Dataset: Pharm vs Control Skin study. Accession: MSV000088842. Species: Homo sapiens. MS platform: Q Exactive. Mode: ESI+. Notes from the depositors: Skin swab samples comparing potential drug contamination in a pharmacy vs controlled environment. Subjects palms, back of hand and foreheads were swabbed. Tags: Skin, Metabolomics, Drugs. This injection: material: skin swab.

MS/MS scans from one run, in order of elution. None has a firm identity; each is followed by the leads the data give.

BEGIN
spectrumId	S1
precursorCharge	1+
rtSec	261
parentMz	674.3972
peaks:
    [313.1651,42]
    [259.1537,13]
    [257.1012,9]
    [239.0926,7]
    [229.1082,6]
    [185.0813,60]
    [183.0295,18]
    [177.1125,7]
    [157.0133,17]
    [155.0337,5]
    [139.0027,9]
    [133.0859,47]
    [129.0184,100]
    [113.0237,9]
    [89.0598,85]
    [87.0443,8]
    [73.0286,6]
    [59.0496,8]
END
Low-mass fragments fit 157.0133 C6H5O5+, 133.0859 C6H13O3+, 129.0184 C5H5O4+, 113.0237 C5H5O3+, 89.0598 C4H9O2+, 87.0443 C4H7O2+, 73.0286 C3H5O2+, 59.0496 C3H7O+. Commonly read as 133.0859 (polyethylene glycol unit), 89.0598 (polyethylene glycol unit), though other structures fit. No confident formula. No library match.

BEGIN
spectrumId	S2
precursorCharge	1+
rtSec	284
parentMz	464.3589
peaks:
    [385.2914,28]
    [239.1493,92] = C10H23O6+
    [195.1226,40] = C8H19O5+
    [191.1796,28] = C14H23+
    [177.1123,10]
    [153.1275,15] = C10H17O+
    [151.0970,13] = C6H15O4+
    [149.1325,12] = C11H17+
    [135.1169,100] = C10H15+
    [133.0860,52]
    [121.1012,22] = C9H13+
    [109.1013,17] = C8H13+
    [107.0856,27] = C8H11+
    [95.0857,30] = C7H11+
    [93.0699,11] = C7H9+
    [89.0598,68]
    [83.0857,12] = C6H11+
    [57.0704,12] = C4H9+
END
Ion formula probably C24H50NO7+. This ion alone may not settle the call. Confidence 0.72.

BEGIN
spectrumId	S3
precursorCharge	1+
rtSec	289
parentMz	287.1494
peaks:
    [175.0237,3]
    [157.0134,100] = C6H5O5+
    [139.0027,97]
    [111.0077,9] = C5H3O3+
    [68.9975,3]
    [57.0704,11] = C4H9+
END
Likely formula C14H22O6 ([M+H]+, ion C14H23O6+). Confidence 0.73.

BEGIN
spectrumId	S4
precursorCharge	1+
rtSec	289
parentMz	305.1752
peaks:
    [305.1749,7] = precursor
    [259.1695,33] = C17H23O2+ (CH2O2 lost)
    [185.0808,28] = C9H13O4+
    [179.1064,5] = C11H15O2+
    [169.9980,5]
    [157.0138,17]
    [139.0021,11]
    [133.1011,6] = C10H13+
    [129.0184,100] = C5H5O4+
    [123.0442,7] = C7H7O2+
    [121.1010,7] = C9H13+
    [93.0702,5] = C7H9+
    [89.0599,5]
    [71.0860,13] = C5H11+
    [57.0704,10] = C4H9+
END
Ion formula probably C18H25O4+. This spectrum alone may not be enough to confirm it. Confidence 0.68.

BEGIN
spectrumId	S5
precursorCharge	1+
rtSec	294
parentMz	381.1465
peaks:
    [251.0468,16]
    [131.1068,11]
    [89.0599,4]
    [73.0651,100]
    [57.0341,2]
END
Low-mass fragments fit 131.1068 C7H15O2+, 73.0651 C4H9O+. Ranked ion formulas (unconfirmed): C19H26O6P+ 0.39. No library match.

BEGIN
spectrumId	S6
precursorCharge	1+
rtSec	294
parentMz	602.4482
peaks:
    [227.1298,4]
    [191.0716,4]
    [177.1125,17] = C8H17O4+
    [133.0860,61] = C6H13O3+
    [131.0709,5] = C6H11O3+
    [125.0960,6] = C8H13O+
    [117.0914,6] = C6H13O2+
    [113.1329,5] = C8H17+
    [97.1013,9] = C7H13+
    [91.8930,9]
    [89.0598,100] = C4H9O2+
    [88.0147,4]
    [87.0442,11] = C4H7O2+
    [81.0704,4] = C6H9+
    [71.0859,72] = C5H11+
    [59.0497,27] = C3H7O+
    [57.0704,51] = C4H9+
    [57.0340,5] = C3H5O+
END
[M+NH4]+ of C29H60O11; a weak lead is CCCCCCCCCOCCOCCOCCOCCOCCOCCOCCOCCOCCOCCO or something close to it. Confidence 0.51.
Possible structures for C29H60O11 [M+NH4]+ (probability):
  CCCCCCCCCOCCOCCOCCOCCOCCOCCOCCOCCOCCOCCO 0.38
  something else 0.62

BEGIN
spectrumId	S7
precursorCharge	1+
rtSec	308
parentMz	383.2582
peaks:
    [327.7374,6]
    [172.9941,8]
    [137.0958,8] = C9H13O+
    [131.1068,16] = C7H15O2+
    [123.0804,8] = C8H11O+
    [113.0000,19]
    [109.1018,12] = C8H13+
    [95.0858,8] = C7H11+
    [94.1039,6]
    [91.8890,6]
    [81.0704,6] = C6H9+
    [73.0651,100] = C4H9O+
    [71.9298,6]
    [71.0858,7] = C5H11+
    [59.0498,5] = C3H7O+
END
Ion formula probably C25H35O3+. Confidence 0.70.

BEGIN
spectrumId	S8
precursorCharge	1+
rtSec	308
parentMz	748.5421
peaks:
    [694.6346,6]
    [625.5112,6]
    [587.1453,5]
    [499.4130,6]
    [177.1123,9] = C8H17O4+
    [133.0859,60] = C6H13O3+
    [117.0909,8] = C6H13O2+
    [97.1012,7] = C7H13+
    [89.0598,82] = C4H9O2+
    [87.0441,14] = C4H7O2+
    [83.0855,8] = C6H11+
    [73.0287,5] = C3H5O2+
    [71.0859,100] = C5H11+
    [69.0701,5] = C5H9+
    [61.9073,5]
    [59.0496,36] = C3H7O+
    [57.0704,46] = C4H9+
    [56.0399,4]
END
Ion formula probably C36H78NO14+. This spectrum alone may not be enough to confirm it. Confidence 0.52.
Possible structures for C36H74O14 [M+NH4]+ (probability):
  CCCCCCCCCCOCCOCCOCCOCCOCCOCCOCCOCCOCCOCCOCCOCCOCCO 0.27
  something else 0.73

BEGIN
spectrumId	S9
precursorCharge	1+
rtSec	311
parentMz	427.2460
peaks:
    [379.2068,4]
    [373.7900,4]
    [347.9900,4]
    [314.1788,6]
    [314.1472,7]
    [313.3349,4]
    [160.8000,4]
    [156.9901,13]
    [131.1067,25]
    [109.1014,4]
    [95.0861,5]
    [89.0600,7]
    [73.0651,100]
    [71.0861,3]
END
Ranked ion formulas (unconfirmed): C19H40O8P+ 0.65; C24H36NaO5+ 0.16. Top candidate: [M+H]+ of C19H39O8P. Assuming C19H40O8P+: fragment formulas: 156.9901 C2H6O6P+, 131.1067 C7H15O2+, 109.1014 C8H13+, 95.0861 C7H11+, 89.0600 C4H9O2+, 73.0651 C4H9O+. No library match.

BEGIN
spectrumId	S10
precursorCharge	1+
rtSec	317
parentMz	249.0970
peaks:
    [185.0810,12] = C9H13O4+ (CH2O2 + H2O lost)
    [175.0241,2]
    [157.0134,49]
    [147.0289,11] = C5H7O5+
    [139.0027,36]
    [129.0184,100] = C5H5O4+
    [111.0078,9] = C5H3O3+
    [68.9974,3]
    [57.0704,7] = C4H9+
END
[M+H]+ of C10H16O7; a weak lead is 2-(2-butoxy-2-oxoethyl)-2-hydroxybutanedioic acid, CCCCOC(=O)CC(O)(CC(=O)O)C(=O)O or something close to it. Confidence 0.51.
Possible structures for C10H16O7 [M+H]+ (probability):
  2-(2-butoxy-2-oxoethyl)-2-hydroxybutanedioic acid, CCCCOC(=O)CC(O)(CC(=O)O)C(=O)O 0.28
  something else 0.72

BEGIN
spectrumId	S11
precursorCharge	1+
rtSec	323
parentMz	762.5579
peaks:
    [227.1288,28] = C12H19O4+
    [189.1124,16] = C9H17O4+
    [171.1752,7] = C11H23O+
    [171.1013,7] = C9H15O3+
    [133.0862,33] = C6H13O3+
    [125.0965,16] = C8H13O+
    [117.0911,18] = C6H13O2+
    [113.1326,7] = C8H17+
    [107.0854,8] = C8H11+
    [97.1011,15] = C7H13+
    [91.8937,10]
    [91.8882,11]
    [89.0598,56] = C4H9O2+
    [87.0444,16] = C4H7O2+
    [83.0858,8] = C6H11+
    [71.0859,100] = C5H11+
    [59.0497,49] = C3H7O+
    [57.0704,59] = C4H9+
END
Likely formula C37H76O14 ([M+NH4]+, ion C37H80NO14+). Confidence 0.88.
Possible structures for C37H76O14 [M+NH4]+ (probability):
  CCCCCCCCOCC(C)OCC(C)OCC(C)OCCOCCOCCOCCOCCOCCOCCOCCOCCOCCO (in silico) 0.19
  CCCCCCCCCCCOCCOCCOCCOCCOCCOCCOCCOCCOCCOCCOCCOCCOCCO 0.08
  something else 0.73

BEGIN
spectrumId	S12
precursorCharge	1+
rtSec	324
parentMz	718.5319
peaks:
    [705.0429,4]
    [437.9584,4]
    [229.2169,5] = C14H29O2+
    [227.1274,5] = C12H19O4+
    [177.1117,5] = C8H17O4+
    [133.0863,29] = C6H13O3+
    [131.0710,5] = C6H11O3+
    [117.0911,16] = C6H13O2+
    [113.1327,8] = C8H17+
    [111.1164,5] = C8H15+
    [97.1018,6] = C7H13+
    [91.8925,4]
    [89.0598,55] = C4H9O2+
    [87.0443,9] = C4H7O2+
    [83.0856,6] = C6H11+
    [71.0859,100] = C5H11+
    [59.0496,48] = C3H7O+
    [57.0704,63] = C4H9+
END
Ion formula probably C35H76NO13+. Confidence 0.56.
Possible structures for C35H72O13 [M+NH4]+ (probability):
  CCCCCCCCOCC(C)OCC(C)OCC(C)OCCOCCOCCOCCOCCOCCOCCOCCOCCO (in silico) 0.21
  something else 0.79

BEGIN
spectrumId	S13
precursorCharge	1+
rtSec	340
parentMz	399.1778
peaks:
    [396.7726,28]
    [306.9875,31]
    [296.2968,46]
    [283.9471,32]
    [189.1125,37] = C9H17O4+
    [125.0967,52] = C8H13O+
    [109.1016,63] = C8H13+
    [97.1009,33] = C7H13+
    [91.8905,77]
    [90.9581,33] = C3KO+
    [89.0593,34] = C4H9O2+
    [81.0702,32] = C6H9+
    [78.9186,30]
    [73.0652,100] = C4H9O+
    [67.0546,41] = C5H7+
    [54.9059,23]
END
Tentatively Tributyl citrate, CCCCOC(=O)CC(O)(CC(=O)OCCCC)C(=O)OCCCC (C18H32O7, [M+K]+). This ion alone may not settle the call. Confidence 0.64.

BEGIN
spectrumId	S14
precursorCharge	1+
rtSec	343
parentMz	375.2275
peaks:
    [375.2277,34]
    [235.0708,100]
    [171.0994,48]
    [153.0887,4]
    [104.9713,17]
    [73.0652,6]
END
Low-mass fragments fit 73.0652 C4H9O+. Ranked ion formulas (unconfirmed): C17H37NaO5P+ 0.22. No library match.

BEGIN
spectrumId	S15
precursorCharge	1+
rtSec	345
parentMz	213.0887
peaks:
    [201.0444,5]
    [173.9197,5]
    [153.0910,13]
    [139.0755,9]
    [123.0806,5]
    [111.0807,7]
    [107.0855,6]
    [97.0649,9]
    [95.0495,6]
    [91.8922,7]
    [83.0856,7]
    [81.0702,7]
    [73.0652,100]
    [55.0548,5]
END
Low-mass fragments fit 139.0755 C8H11O2+, 123.0806 C8H11O+, 111.0807 C7H11O+, 107.0855 C8H11+, 97.0649 C6H9O+, 95.0495 C6H7O+, 83.0856 C6H11+, 81.0702 C6H9+, 73.0652 C4H9O+. Ranked ion formulas (unconfirmed): C7H18O5P+ 0.33. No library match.
